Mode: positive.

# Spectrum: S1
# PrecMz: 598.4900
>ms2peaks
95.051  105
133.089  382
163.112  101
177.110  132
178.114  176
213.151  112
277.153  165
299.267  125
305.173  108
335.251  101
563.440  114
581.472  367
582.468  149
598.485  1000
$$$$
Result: Tentative composition C31H68NO9+. This scan alone may not settle the call. Eluted at 7.5 min.

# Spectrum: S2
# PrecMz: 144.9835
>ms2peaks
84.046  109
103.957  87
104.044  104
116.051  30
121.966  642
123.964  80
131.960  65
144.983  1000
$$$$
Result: Tentative composition C5H2N2NaS+. This scan alone may not settle the call. Eluted at 8.7 min.

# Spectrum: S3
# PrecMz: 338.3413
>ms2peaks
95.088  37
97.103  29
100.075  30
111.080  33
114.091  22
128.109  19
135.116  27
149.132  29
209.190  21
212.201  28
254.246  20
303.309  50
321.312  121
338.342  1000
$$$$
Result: Ion formula C22H44NO+; adduct and structure open. Eluted at 8.3 min.

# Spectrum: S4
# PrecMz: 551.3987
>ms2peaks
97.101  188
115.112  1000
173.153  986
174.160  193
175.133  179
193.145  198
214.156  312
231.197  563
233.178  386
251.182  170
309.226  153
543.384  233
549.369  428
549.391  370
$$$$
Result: Fragments with one fitting formula: 174.160 C8H20N3O+, 97.101 C7H13+. No confident formula. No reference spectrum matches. Eluted at 8.1 min.

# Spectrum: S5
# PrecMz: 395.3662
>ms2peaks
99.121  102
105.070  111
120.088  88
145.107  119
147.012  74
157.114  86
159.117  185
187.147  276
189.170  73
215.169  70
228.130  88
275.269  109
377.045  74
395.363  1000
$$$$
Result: Fragments with one fitting formula: 159.117 C12H15+, 105.070 C8H9+. No confident formula. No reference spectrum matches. Eluted at 8.3 min.

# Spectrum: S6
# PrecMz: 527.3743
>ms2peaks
95.087  242 (C7H11+)
175.146  395
188.146  167
191.181  165
269.229  304
329.250  244 (C22H33O2+)
355.261  184 (C24H35O2+)
357.239  275 (C23H33O3+)
407.327  298
449.343  541 (C31H45O2+ (loss of C2H6O3))
450.348  329 (C31H46O2+•)
467.350  1000 (C31H47O3+ (loss of C2H4O2))
468.358  459 (C31H48O3+•)
509.390  372
$$$$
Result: Tentative composition C33H51O5+. (p = 0.85). Eluted at 7.8 min.
Ranked candidates for C33H50O5 [M+H]+: COC(=O)C12CCC3(C)C(=CCC4C5(C)CCC(OC(C)=O)C(C)(C)C5CCC43C)C1CC(C)(C)C(=O)C2, p=0.15; something else, p=0.85

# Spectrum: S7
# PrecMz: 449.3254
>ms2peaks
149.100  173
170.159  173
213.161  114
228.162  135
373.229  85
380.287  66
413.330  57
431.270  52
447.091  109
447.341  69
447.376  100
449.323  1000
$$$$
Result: Tentative composition C25H46NaO5+. Another ion of the same compound would help confirm this. Eluted at 8.1 min.

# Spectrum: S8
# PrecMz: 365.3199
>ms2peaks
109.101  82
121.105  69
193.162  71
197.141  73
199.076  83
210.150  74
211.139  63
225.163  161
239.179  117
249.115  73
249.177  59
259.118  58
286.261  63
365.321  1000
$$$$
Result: Tentative composition C27H41+. Eluted at 8.8 min.

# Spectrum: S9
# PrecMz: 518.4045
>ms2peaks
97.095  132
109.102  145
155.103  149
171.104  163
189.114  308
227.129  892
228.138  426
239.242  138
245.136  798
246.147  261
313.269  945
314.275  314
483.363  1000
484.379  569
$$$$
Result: Tentative composition C28H56NO7+. This scan alone may not settle the call. Eluted at 7.7 min.

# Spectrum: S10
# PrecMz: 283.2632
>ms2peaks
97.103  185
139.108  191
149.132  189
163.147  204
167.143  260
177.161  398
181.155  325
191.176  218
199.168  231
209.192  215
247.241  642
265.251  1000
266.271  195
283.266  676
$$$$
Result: Losses from the precursor: 2 H2O to 247.241. No confident formula. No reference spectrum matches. Eluted at 7.6 min.

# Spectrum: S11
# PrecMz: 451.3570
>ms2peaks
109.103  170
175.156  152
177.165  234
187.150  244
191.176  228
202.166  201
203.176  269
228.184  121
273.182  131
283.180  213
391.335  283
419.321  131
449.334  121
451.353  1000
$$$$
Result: Tentative composition C31H47O2+. Some main peaks are unassigned, so the spectrum may be mixed. Eluted at 7.9 min.

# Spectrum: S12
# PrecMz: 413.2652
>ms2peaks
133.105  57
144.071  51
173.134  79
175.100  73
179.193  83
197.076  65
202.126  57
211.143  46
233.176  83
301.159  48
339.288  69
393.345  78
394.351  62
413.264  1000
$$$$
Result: Ion formula C24H38NaO4+; adduct and structure open. This scan alone may not settle the call. Eluted at 8.2 min.

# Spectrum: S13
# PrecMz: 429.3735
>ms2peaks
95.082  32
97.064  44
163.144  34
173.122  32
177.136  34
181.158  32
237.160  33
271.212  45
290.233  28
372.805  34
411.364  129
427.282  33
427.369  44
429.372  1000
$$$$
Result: Ion formula C29H49O2+; adduct and structure open. Eluted at 8.4 min.

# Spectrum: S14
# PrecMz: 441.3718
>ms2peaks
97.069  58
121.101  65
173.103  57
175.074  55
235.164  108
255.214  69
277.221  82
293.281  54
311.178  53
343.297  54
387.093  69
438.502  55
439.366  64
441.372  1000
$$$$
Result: Tentative composition C30H49O2+. This scan alone may not settle the call. Eluted at 8.0 min.

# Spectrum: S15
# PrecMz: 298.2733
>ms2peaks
81.065  60
95.089  51
97.102  70
103.075  117 (C5H11O2+)
167.142  51 (C11H19O+)
171.172  58
177.170  51
181.162  105
221.229  97
239.238  199 (C16H31O+ (loss of C2H5NO))
240.242  123
257.248  1000 (C16H33O2+ (loss of C2H3N))
258.252  164
275.258  69
$$$$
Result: Ion formula C18H36NO2+; adduct and structure open. This scan alone may not settle the call. (p = 0.96). Eluted at 7.5 min.

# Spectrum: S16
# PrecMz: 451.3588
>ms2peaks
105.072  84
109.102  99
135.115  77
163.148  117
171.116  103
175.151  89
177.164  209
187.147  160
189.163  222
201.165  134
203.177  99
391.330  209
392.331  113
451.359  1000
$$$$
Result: Tentative composition C31H47O2+. Eluted at 7.9 min.

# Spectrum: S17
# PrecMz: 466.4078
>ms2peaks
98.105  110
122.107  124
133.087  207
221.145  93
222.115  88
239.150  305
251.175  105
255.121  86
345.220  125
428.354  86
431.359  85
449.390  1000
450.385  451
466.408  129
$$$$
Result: Tentative composition C25H56NO6+. This scan alone may not settle the call. Some main peaks are unassigned, so the spectrum may be mixed. Eluted at 7.5 min.

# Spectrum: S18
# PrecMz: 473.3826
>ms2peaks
97.106  101
125.096  120 (C8H13O+)
217.146  247
225.108  81
313.273  782 (C19H37O3+)
314.278  286
331.292  140
349.268  89
363.191  77
371.174  85
419.256  89
453.298  85
455.372  1000 (C27H51O5+ (loss of H2O))
456.374  316
$$$$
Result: Tentative composition C27H53O6+. This scan alone may not settle the call. (p = 0.85). Eluted at 7.7 min.

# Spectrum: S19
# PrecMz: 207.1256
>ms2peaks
124.086  66 (C6H10N3+ (loss of C4H5NO))
147.051  58
148.080  54
165.114  541 (C8H13N4+ (loss of C2H2O))
166.112  48
180.146  53
189.098  31
190.055  53
196.982  61
207.124  1000 (precursor)
$$$$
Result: Tentative composition C10H15N4O+. (p = 0.74). Eluted at 8.5 min.

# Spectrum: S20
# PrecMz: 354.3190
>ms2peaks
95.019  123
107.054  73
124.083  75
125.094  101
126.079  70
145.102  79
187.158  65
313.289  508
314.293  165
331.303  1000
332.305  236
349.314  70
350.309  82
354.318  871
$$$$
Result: Fragments with one fitting formula: 145.102 C11H13+. No confident formula. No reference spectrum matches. Eluted at 8.0 min.

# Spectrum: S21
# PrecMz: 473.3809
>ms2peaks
97.065  108 (C6H9O+)
123.114  78
160.114  75
193.077  81
211.093  104
217.144  257 (C11H21O4+)
220.147  81
239.229  135
257.239  78
313.273  389 (C19H37O3+)
314.267  99
455.374  1000 (C27H51O5+ (loss of H2O))
456.379  435
473.385  81 (precursor)
$$$$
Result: Tentative composition C27H53O6+. This scan alone may not settle the call. (p = 0.85). Eluted at 7.7 min.

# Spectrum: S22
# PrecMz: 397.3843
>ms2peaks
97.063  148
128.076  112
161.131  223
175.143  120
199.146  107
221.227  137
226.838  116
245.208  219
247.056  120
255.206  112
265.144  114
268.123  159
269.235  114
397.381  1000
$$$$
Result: Tentative composition C29H49+. This scan alone may not settle the call. Some main peaks are unassigned, so the spectrum may be mixed. Eluted at 8.1 min.

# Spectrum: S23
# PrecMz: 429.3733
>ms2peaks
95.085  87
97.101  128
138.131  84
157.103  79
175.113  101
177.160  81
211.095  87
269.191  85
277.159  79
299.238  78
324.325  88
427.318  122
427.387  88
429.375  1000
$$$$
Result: Tentative composition C29H49O2+. Eluted at 8.4 min.

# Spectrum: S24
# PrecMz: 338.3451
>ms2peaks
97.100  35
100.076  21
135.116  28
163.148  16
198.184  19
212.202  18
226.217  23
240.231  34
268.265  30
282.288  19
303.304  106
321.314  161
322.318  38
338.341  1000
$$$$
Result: Fragments with one fitting formula: 135.116 C10H15+, 97.100 C7H13+. No confident formula. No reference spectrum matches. Eluted at 8.3 min.

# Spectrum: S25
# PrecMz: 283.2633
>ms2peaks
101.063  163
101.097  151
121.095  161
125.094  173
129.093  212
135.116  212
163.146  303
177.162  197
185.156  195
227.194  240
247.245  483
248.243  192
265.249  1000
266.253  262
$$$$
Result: Ion formula C18H35O2+; adduct and structure open. Some main peaks are unassigned, so the spectrum may be mixed. Eluted at 7.6 min.

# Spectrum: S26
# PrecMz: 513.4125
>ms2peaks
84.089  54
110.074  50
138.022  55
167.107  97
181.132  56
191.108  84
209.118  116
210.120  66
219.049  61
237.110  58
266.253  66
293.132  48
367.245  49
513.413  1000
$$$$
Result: Tentative composition C28H58NaO6+. Another ion of the same compound would help confirm this. Eluted at 8.4 min.

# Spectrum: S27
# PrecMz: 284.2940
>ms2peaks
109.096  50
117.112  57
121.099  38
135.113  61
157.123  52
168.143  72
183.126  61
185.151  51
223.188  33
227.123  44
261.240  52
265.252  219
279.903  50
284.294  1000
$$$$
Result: Tentative composition C18H38NO+. Eluted at 7.7 min.

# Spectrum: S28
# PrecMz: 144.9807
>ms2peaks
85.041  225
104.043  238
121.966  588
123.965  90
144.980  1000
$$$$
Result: Likely inorganic or metal-containing ion. (p = 0.80). Eluted at 8.7 min.

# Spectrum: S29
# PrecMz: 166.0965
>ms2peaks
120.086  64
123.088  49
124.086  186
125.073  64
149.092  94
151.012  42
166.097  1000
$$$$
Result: Tentative composition C8H12N3O+. This scan alone may not settle the call. Eluted at 8.1 min.

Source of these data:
Sample origin: Homo sapiens
Mass spectrometer: maXis
Preparation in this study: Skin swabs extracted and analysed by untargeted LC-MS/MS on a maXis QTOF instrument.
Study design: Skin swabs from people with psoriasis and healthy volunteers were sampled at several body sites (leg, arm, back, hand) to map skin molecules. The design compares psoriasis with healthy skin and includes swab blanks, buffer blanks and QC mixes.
Clinical group: psoriasis
Material: skin swab
Study: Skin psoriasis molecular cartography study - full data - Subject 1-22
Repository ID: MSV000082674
